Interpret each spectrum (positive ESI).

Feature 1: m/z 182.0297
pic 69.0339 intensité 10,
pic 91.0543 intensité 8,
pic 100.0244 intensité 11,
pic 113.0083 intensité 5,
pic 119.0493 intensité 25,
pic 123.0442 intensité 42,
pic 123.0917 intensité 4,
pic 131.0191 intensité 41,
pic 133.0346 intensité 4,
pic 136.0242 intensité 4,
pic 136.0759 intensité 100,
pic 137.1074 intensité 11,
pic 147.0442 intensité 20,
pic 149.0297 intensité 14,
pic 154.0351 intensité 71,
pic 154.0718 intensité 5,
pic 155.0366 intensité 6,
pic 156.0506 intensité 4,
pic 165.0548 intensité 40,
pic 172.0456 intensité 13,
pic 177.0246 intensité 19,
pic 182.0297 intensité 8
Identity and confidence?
Losses from the precursor: CO to 154.0351. tR 0.4 min.

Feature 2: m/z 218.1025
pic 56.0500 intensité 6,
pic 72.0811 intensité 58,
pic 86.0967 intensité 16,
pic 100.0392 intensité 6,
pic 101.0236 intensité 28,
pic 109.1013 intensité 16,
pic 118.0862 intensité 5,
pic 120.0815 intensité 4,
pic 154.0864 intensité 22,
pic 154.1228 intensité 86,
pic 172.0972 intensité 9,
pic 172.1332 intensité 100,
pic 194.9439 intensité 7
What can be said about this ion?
The ion is C9H16NO5+. tR 1.1 min.

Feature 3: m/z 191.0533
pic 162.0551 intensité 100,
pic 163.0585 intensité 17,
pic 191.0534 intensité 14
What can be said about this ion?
Ion C10H8NO3+, likely [M+H]+ of C10H7NO3; structure open. The selected precursor is its M+1 isotope peak. (p = 0.93). tR 1.3 min.

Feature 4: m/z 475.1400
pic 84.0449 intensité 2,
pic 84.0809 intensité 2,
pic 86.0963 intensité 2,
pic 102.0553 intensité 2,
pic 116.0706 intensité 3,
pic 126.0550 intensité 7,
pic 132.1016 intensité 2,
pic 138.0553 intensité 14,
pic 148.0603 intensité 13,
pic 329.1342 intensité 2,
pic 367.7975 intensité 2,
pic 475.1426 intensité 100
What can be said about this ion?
By mass alone: 138.0553 C7H8NO2+, 126.0550 C6H8NO2+, 116.0706 C5H10NO2+, 102.0553 C4H8NO2+, 86.0963 C5H12N+, 84.0809 C5H10N+, 84.0449 C4H6NO+. tR 0.4 min.

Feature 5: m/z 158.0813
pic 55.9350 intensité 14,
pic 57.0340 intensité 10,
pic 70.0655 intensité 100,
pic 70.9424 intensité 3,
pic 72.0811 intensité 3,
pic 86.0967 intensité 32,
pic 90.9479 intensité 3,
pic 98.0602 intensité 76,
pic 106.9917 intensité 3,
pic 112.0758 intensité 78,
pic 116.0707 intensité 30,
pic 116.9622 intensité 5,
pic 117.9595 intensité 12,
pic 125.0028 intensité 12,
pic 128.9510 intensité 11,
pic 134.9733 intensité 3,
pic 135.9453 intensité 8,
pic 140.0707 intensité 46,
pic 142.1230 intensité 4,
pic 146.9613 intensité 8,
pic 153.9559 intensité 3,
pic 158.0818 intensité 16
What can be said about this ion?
Ion C7H12NO3+, likely [M+H]+ of C7H11NO3; structure open. This scan alone may not settle the call. (p = 0.88). tR 0.6 min.
Structure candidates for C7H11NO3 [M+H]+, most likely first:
N-acetylproline, CC(=O)N1CCCC1C(=O)O (0.06)
2-oxo-1-pyrrolidinepropionate, O=C(O)CCN1CCCC1=O (0.04)
none of these (0.90)
Peak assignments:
57.0340 C3H5O+ loss of C4H7NO2
70.0655 C4H8N+ loss of C3H4O3
86.0967 C5H12N+ loss of C2O3
98.0602 C5H8NO+ loss of C2H4O2
112.0758 C6H10NO+ loss of CH2O2
116.0707 C5H10NO2+ loss of C2H2O
140.0707 C7H10NO2+ loss of H2O
158.0818 precursor

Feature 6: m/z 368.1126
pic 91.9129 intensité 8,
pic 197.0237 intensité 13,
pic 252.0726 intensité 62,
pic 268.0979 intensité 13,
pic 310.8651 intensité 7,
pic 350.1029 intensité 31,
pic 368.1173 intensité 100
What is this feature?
Tentative formulas, best first: C12H22N3O8S+ (79% of fragment height). Losses from the precursor: H2O to 350.1029. tR 0.7 min.

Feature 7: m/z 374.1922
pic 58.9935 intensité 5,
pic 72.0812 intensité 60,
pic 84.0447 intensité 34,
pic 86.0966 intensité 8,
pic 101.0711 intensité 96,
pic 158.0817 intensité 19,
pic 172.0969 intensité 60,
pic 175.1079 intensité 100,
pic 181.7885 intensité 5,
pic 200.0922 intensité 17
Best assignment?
Ion formula probably C16H28N3O7+. (p = 0.70). tR 0.9 min.
Structure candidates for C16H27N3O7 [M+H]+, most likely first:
CC(C)C(NC(=O)CCC(=O)O)C(=O)NC(C(=O)NCC(=O)O)C(C)C (in silico) (0.11)
CCCC(NC(=O)C(NC(=O)CCC(=O)O)C(C)C)C(=O)NCC(=O)O (in silico) (0.03)
none of these (0.86)
Peak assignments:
72.0812 C4H10N+
84.0447 C4H6NO+
86.0966 C5H12N+
101.0711 C4H9N2O+
158.0817 C7H12NO3+
172.0969 C8H14NO3+
175.1079 C7H15N2O3+ loss of C9H13NO4
200.0922 C9H14NO4+ loss of C7H14N2O3

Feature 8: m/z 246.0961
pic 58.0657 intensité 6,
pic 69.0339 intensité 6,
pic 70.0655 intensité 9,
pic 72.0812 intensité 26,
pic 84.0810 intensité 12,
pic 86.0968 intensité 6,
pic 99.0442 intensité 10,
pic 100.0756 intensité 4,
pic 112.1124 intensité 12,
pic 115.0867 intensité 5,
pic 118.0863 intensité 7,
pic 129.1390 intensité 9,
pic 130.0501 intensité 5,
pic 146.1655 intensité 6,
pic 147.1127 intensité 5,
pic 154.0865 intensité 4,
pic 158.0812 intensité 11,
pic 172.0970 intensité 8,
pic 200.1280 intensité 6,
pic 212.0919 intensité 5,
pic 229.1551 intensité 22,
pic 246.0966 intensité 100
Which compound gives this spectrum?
Ion formula probably C10H16NO6+. This scan alone may not settle the call. (p = 0.80). tR 0.5 min.
Peak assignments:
58.0657 C3H8N+ loss of C7H8O6
69.0339 C4H5O+ loss of C6H11NO5
70.0655 C4H8N+ loss of C6H8O6
72.0812 C4H10N+ loss of C6H6O6
84.0810 C5H10N+ loss of C5H6O6
86.0968 C5H12N+ loss of C5H4O6
99.0442 C5H7O2+ loss of C5H9NO4
100.0756 C5H10NO+ loss of C5H6O5
112.1124 C7H14N+ loss of C3H2O6
118.0863 C5H12NO2+ loss of C5H4O4
130.0501 C5H8NO3+ loss of C5H8O3
154.0865 C8H12NO2+ loss of C2H4O4
158.0812 C7H12NO3+ loss of C3H4O3
172.0970 C8H14NO3+ loss of C2H2O3
246.0966 precursor

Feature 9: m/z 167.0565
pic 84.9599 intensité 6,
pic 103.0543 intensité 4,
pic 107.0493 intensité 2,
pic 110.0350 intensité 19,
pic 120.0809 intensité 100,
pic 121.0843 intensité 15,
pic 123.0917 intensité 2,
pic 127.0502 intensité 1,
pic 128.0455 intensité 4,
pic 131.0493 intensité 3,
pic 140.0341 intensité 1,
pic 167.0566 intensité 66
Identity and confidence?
Ion formula probably C6H7N4O2+. This scan alone may not settle the call. Some main peaks are unassigned, so the spectrum may be mixed. tR 0.5 min.

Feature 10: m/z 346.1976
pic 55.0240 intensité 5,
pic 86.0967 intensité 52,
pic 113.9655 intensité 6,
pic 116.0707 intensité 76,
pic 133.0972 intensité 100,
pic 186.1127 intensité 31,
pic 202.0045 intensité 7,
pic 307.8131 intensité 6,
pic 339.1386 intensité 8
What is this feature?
Ion formula probably C15H28N3O6+. (p = 0.65). tR 1.5 min.
Peak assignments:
86.0967 C5H12N+
116.0707 C5H10NO2+
133.0972 C5H13N2O2+
186.1127 C9H16NO3+ loss of C6H12N2O3

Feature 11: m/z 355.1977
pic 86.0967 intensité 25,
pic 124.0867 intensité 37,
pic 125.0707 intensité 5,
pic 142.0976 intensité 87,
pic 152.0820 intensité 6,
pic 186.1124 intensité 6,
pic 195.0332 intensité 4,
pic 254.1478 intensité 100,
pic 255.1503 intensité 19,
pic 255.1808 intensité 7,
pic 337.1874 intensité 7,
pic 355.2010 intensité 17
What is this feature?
By mass alone: 152.0820 C7H10N3O+, 142.0976 C6H12N3O+, 124.0867 C6H10N3+, 86.0967 C5H12N+. Possible markers: 86.0967 (leucine or isoleucine immonium). tR 0.7 min.

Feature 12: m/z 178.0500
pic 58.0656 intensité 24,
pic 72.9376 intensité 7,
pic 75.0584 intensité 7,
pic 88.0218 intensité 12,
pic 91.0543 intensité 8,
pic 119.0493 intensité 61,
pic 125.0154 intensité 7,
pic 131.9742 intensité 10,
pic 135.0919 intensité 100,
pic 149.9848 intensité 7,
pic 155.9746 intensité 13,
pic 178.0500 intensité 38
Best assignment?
Ion formula probably C9H8NO3+. May be an in-source fragment. tR 1.0 min.

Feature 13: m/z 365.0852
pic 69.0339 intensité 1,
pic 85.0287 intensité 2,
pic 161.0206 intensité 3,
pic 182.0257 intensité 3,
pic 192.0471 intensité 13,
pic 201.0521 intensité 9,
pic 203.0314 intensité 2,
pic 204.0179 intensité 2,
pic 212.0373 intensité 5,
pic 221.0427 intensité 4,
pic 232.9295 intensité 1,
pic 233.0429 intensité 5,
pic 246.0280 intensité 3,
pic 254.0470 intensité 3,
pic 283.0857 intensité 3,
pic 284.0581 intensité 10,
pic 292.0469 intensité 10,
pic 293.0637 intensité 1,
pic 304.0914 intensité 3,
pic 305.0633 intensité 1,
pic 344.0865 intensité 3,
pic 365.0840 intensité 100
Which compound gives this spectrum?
Losses from the precursor: C5H8O4 to 233.0429. By mass alone: 85.0287 C4H5O2+, 69.0339 C4H5O+. tR 0.3 min.

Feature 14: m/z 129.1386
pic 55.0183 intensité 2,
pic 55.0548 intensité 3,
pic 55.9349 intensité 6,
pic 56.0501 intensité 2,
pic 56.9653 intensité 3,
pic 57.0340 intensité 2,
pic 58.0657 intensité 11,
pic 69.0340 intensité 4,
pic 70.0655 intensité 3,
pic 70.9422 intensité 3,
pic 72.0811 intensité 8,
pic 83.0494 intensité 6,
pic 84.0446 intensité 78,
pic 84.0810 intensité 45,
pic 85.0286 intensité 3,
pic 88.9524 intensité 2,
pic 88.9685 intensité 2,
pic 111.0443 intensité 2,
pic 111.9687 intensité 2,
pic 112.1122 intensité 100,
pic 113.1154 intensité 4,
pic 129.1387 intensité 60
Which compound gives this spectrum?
Ion C7H17N2+, likely [M+H]+ of C7H16N2; structure open. (p = 0.88). tR 0.4 min.
Structure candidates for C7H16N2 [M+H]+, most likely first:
3-pyrrolidin-1-ylpropan-1-amine, NCCCN1CCCC1 (0.28)
3-(butylideneamino)propan-1-amine, CCCC=NCCCN (0.04)
none of these (0.68)
Peak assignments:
58.0657 C3H8N+ loss of C4H9N
72.0811 C4H10N+ loss of C3H7N
84.0810 C5H10N+ loss of C2H7N
112.1122 C7H14N+ loss of NH3
129.1387 precursor

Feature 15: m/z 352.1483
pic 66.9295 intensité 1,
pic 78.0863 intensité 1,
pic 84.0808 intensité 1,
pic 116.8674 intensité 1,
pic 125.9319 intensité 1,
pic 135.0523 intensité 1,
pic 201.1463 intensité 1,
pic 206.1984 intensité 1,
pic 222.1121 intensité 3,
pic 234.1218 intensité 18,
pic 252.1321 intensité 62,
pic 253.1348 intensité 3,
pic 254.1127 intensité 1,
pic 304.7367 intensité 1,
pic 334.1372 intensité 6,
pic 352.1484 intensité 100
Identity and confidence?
Ion formula probably C14H23N3NaO6+. Another ion of the same compound would help confirm this. (p = 0.63). tR 0.7 min.
Peak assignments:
222.1121 C12H16NO3+ loss of C2H7N2NaO3
234.1218 C10H17N3NaO2+ loss of C4H6O4
252.1321 C10H19N3NaO3+ loss of C4H4O3
334.1372 C14H21N3NaO5+ loss of H2O
352.1484 precursor

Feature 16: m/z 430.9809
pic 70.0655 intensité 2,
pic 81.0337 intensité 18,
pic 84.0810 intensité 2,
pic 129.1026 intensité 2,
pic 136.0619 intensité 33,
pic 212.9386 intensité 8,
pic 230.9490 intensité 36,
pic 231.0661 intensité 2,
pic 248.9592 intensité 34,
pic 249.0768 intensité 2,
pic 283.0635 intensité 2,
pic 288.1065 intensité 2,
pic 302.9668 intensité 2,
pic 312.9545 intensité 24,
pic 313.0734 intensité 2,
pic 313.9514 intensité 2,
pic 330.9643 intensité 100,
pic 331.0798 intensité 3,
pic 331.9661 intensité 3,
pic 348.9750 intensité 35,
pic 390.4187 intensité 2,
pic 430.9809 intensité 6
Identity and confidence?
Reads as inorganic or metal-containing ion. (p = 0.80). tR 0.4 min.

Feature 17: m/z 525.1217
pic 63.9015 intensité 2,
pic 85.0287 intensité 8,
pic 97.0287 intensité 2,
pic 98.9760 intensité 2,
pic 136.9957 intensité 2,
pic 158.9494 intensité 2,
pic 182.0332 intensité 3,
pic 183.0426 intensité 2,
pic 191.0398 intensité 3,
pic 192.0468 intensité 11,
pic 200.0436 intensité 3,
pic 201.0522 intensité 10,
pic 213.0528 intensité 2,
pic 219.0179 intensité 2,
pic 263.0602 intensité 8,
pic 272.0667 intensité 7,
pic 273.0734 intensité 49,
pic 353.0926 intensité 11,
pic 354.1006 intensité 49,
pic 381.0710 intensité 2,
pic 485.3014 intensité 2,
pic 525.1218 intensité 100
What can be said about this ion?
Ion formula probably C18H30KO15+. Another ion of the same compound would help confirm this. (p = 0.58). tR 0.3 min.
Peak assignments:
85.0287 C4H5O2+
183.0426 C7H12KO3+
201.0522 C7H14KO4+
213.0528 C8H14KO4+
263.0602 C6H15O11+
273.0734 C10H18KO6+
353.0926 C9H21O14+ loss of C9H9KO
525.1218 precursor

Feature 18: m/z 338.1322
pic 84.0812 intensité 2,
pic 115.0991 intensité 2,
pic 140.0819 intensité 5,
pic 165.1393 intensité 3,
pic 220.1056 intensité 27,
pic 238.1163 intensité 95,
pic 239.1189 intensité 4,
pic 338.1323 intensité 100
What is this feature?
Ion C13H21N3NaO6+, likely [M+Na]+ of C13H21N3O6; structure open. (p = 0.70). tR 0.6 min.
Structure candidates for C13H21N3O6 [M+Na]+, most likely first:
Trofinetide, CC1(C(=O)NC(CCC(=O)O)C(=O)O)CCCN1C(=O)CN (0.30)
CC1OC(=O)CNC(=O)C(CCCCN)NC(=O)COC1=O (in silico) (0.05)
CC1OC(=O)C(C)OC(=O)CNC(=O)C(CCCN)NC1=O (in silico) (0.04)
none of these (0.61)
Peak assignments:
140.0819 C6H10N3O+ loss of C7H11NaO5
220.1056 C9H15N3NaO2+ loss of C4H6O4
238.1163 C9H17N3NaO3+ loss of C4H4O3
338.1323 precursor

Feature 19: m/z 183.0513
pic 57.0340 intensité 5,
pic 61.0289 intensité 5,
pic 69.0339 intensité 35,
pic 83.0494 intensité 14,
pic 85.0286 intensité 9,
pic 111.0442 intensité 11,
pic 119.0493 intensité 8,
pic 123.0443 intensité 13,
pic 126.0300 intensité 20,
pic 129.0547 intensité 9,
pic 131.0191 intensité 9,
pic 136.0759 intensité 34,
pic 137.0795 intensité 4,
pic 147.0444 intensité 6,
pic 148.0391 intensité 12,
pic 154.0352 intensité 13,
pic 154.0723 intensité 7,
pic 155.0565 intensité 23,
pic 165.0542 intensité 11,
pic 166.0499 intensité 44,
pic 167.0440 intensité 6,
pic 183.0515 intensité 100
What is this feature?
Ion C6H7N4O3+, likely [M+H]+ of C6H6N4O3; structure open. tR 0.4 min.

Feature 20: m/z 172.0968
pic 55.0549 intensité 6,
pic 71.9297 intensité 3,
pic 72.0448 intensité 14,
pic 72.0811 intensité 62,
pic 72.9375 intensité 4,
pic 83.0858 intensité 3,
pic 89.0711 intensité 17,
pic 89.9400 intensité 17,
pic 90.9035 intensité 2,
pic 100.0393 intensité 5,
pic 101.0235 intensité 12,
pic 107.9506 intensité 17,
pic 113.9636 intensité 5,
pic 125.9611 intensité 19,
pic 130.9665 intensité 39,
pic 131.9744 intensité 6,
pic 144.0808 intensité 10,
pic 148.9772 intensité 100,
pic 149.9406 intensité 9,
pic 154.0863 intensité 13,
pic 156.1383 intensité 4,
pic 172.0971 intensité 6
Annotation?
Ion formula probably C8H14NO3+. May be an in-source fragment. Some main peaks are unassigned, so the spectrum may be mixed. tR 0.7 min.

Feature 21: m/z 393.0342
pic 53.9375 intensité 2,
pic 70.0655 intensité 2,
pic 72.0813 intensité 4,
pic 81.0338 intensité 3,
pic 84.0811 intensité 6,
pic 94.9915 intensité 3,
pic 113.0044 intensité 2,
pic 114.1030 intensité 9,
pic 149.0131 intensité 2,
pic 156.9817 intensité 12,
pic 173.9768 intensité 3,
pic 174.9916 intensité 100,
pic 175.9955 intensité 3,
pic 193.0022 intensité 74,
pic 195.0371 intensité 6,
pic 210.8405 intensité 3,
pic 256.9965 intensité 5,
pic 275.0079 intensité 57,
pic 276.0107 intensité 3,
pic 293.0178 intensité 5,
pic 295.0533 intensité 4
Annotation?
Tentative formulas, best first: C11H13N4O10S+ (97% of fragment height). By mass alone: 84.0811 C5H10N+. tR 0.4 min.

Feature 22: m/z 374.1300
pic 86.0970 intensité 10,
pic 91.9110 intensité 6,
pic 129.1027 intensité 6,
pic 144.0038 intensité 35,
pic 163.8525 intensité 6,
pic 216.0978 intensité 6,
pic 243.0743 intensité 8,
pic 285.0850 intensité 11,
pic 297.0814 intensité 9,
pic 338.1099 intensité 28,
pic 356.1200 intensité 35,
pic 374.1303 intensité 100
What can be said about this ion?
Tentative formulas, best first: C13H20N5O8+ (80% of fragment height). Losses from the precursor: H2O to 356.1200, 2 H2O to 338.1099. By mass alone: 129.1027 C6H13N2O+, 86.0970 C5H12N+. Possible markers: 86.0970 (leucine or isoleucine immonium). tR 0.7 min.

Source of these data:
Sample origin: Rattus norvegicus
Instrument: Q Exactive
Preparation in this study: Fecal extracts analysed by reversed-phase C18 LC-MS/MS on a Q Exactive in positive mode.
Run details: setting: normal light-dark cycle; treatment: prebiotic diet; material: feces
Dataset: ONR Primary - Rat - fecal
MassIVE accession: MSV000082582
